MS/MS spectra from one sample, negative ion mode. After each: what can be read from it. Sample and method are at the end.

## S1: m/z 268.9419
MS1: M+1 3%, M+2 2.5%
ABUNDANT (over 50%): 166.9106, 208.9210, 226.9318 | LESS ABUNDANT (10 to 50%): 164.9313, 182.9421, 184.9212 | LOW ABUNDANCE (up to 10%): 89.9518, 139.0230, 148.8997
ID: Likely inorganic or metal-containing ion. (p = 0.80). RT = 29.2 min

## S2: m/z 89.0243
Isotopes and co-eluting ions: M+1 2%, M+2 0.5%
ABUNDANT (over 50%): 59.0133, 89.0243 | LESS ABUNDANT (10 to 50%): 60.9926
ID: Ion C3H5O3-, likely [M-H]- of C3H6O3; structure open. (p = 0.89). RT = 30.1 min.
Chance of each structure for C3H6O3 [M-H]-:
  3-hydroxypropionic acid, O=C(O)CCO 49%
  Dihydroxyacetone, O=C(CO)CO 14%
  oxetane-2,2-diol, OC1(O)CCO1 3%
  none of these 34%
Peak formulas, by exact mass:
  m/z 59.0133 C2H3O2- (loss of CH2O)
  m/z 60.9926 CHO3- (loss of C2H4)
  m/z 89.0243 precursor

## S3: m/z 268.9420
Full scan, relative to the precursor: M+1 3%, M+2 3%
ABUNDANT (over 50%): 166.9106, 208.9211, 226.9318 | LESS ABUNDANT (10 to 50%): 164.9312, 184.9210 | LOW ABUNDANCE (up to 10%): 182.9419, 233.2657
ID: Likely inorganic or metal-containing ion. (p = 0.80). RT = 31.0 min

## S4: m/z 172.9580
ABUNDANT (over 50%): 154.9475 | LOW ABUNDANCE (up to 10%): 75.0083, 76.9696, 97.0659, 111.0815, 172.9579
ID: Likely inorganic or metal-containing ion. (p = 0.80). RT = 29.8 min

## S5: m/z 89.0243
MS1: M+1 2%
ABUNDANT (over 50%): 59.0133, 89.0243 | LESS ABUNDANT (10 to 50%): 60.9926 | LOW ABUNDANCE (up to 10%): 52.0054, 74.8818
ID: Ion formula probably C3H5O3-. (p = 0.76). RT = 31.1 min.
Peak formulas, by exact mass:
  m/z 59.0133 C2H3O2- (loss of CH2O)
  m/z 60.9926 CHO3- (loss of C2H4)
  m/z 89.0243 precursor

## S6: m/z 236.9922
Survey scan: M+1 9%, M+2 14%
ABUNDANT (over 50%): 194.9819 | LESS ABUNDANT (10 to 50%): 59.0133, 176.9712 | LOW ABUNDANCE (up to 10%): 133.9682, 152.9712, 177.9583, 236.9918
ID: Likely inorganic or metal-containing ion. (p = 0.80). RT = 29.5 min

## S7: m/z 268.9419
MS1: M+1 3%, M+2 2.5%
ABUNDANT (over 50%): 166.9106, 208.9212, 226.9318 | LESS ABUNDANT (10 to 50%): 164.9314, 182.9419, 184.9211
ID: Likely inorganic or metal-containing ion. (p = 0.80). RT = 32.8 min

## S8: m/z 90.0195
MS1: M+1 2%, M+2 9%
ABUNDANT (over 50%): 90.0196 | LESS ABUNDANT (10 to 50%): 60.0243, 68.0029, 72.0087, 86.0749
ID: Ion formula probably C2H4NO3-. RT = 33.4 min

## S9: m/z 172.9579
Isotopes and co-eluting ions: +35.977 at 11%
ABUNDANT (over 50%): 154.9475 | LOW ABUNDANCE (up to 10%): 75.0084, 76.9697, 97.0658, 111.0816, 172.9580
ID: Likely inorganic or metal-containing ion. (p = 0.80). RT = 30.5 min

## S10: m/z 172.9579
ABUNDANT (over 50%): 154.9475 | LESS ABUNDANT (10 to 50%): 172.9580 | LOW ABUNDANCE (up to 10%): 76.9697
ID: Likely inorganic or metal-containing ion. (p = 0.65). RT = 32.3 min

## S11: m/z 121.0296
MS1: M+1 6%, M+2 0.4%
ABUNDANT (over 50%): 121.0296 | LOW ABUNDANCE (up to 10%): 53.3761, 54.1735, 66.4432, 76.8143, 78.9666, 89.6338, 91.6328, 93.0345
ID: Composition C7H5O2-; not identified further. RT = 32.5 min

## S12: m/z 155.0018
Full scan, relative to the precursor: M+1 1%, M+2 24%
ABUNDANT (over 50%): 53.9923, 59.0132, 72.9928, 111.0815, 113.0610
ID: Ion formula probably C3H7O5S-. A better scan would help confirm this. RT = 29.0 min

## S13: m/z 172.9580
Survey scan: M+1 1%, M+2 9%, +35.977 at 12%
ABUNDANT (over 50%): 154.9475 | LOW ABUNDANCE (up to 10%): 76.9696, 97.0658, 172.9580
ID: Likely inorganic or metal-containing ion. (p = 0.80). RT = 31.3 min

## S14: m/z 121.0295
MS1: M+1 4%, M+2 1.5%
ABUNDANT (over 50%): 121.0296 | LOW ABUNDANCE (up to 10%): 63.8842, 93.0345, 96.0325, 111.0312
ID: Composition C7H5O2-; not identified further. RT = 32.2 min

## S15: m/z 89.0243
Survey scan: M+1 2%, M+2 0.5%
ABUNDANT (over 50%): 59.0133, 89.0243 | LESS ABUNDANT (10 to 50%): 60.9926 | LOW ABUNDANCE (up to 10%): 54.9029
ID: Ion C3H5O3-, likely [M-H]- of C3H6O3; structure open. A better scan would help confirm this. (p = 0.80). RT = 32.5 min.
Chance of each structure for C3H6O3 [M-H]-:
  3-hydroxypropionic acid, O=C(O)CCO 19%
  Dihydroxyacetone, O=C(CO)CO 5%
  monoethyl carbonate, CCOC(=O)O 4%
  oxetane-2,2-diol, OC1(O)CCO1 4%
  none of these 68%
Peak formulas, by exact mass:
  m/z 59.0133 C2H3O2- (loss of CH2O)
  m/z 60.9926 CHO3- (loss of C2H4)
  m/z 89.0243 precursor

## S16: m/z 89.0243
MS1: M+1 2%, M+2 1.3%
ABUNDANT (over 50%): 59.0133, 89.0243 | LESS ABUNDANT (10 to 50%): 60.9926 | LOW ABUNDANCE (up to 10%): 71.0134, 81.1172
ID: Ion C3H5O3-, likely [M-H]- of C3H6O3; structure open. (p = 0.89). RT = 31.9 min.
Chance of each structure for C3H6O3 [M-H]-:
  3-hydroxypropionic acid, O=C(O)CCO 49%
  Dihydroxyacetone, O=C(CO)CO 14%
  oxetane-2,2-diol, OC1(O)CCO1 3%
  none of these 34%
Peak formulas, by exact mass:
  m/z 59.0133 C2H3O2- (loss of CH2O)
  m/z 60.9926 CHO3- (loss of C2H4)
  m/z 71.0134 C3H3O2- (loss of H2O)
  m/z 89.0243 precursor

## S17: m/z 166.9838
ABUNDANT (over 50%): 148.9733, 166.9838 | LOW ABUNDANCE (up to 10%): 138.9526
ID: Likely iron adduct ion: FeC3H11O2S-. (p = 0.82). RT = 31.5 min

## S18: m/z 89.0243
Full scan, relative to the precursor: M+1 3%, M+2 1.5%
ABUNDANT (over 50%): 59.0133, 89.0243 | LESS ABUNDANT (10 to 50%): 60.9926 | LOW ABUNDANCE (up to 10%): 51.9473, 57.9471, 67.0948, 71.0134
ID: Ion C3H5O3-, likely [M-H]- of C3H6O3; structure open. (p = 0.89). RT = 29.5 min.
Chance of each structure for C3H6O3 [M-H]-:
  3-hydroxypropionic acid, O=C(O)CCO 49%
  Dihydroxyacetone, O=C(CO)CO 14%
  oxetane-2,2-diol, OC1(O)CCO1 3%
  none of these 34%
Peak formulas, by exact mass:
  m/z 59.0133 C2H3O2- (loss of CH2O)
  m/z 60.9926 CHO3- (loss of C2H4)
  m/z 71.0134 C3H3O2- (loss of H2O)
  m/z 89.0243 precursor

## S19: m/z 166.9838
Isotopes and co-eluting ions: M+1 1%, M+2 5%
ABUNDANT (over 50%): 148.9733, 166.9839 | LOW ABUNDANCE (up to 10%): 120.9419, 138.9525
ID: Likely iron adduct ion: FeC3H11O2S-. (p = 0.82). RT = 29.6 min

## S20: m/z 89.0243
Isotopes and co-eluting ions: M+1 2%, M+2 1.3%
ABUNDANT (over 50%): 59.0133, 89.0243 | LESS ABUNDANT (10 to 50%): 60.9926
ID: Ion C3H5O3-, likely [M-H]- of C3H6O3; structure open. (p = 0.89). RT = 33.1 min.
Chance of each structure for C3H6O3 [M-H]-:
  3-hydroxypropionic acid, O=C(O)CCO 49%
  Dihydroxyacetone, O=C(CO)CO 14%
  oxetane-2,2-diol, OC1(O)CCO1 3%
  none of these 34%
Peak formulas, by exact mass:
  m/z 59.0133 C2H3O2- (loss of CH2O)
  m/z 60.9926 CHO3- (loss of C2H4)
  m/z 89.0243 precursor

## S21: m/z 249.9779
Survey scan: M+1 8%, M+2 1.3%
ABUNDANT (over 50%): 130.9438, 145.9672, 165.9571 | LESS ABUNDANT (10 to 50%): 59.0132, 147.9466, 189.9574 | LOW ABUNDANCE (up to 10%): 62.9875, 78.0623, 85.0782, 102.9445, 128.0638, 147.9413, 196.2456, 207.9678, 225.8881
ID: Likely inorganic or metal-containing ion. (p = 0.80). RT = 32.5 min

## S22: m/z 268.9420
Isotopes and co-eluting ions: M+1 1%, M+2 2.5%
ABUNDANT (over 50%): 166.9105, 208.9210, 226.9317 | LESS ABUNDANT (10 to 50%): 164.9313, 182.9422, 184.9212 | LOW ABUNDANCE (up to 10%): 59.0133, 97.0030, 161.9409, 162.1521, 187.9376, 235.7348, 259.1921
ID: Likely inorganic or metal-containing ion. (p = 0.80). RT = 30.2 min

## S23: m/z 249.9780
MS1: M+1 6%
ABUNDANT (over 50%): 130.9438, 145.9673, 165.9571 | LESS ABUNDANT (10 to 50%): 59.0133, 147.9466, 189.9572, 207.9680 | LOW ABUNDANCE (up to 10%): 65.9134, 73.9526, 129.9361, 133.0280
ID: Likely inorganic or metal-containing ion. (p = 0.80). RT = 33.1 min

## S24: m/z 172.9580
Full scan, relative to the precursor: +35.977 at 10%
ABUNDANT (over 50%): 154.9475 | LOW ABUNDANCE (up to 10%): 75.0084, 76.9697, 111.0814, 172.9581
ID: Likely inorganic or metal-containing ion. (p = 0.80). RT = 31.9 min

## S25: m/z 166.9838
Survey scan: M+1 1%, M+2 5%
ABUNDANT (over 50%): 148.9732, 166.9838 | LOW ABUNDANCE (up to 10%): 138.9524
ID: Likely iron adduct ion: FeC3H11O2S-. A better scan would help confirm this. (p = 0.80). RT = 30.8 min

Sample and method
Source: Mus musculus
Instrument: Thermo Exactive Plus Orbitrap
Treatment: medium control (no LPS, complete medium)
Time: 9 h
Genotype: wild type
Material: bone marrow-derived macrophages
Method: HILIC, negative mode
Sample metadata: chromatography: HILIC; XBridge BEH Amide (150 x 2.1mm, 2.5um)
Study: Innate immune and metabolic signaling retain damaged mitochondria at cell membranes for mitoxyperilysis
